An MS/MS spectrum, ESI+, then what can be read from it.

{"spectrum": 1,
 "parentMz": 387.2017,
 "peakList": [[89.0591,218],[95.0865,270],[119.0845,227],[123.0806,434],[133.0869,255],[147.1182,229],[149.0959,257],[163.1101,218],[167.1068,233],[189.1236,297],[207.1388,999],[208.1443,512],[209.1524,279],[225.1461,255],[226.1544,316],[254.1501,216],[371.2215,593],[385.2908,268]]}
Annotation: C19H31O8+; most likely C19H30O8 as [M+H]+. No structure assigned. tR 3.1 min.

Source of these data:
Listed for the study as a whole: Homo sapiens, environmental samples
MS platform: maXis
Preparation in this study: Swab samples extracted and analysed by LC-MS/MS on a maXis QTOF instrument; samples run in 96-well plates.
Sample: material: house floor surface
Title: Amazon skin and environmental samples
Keywords: Amazon, skin, environment
Repository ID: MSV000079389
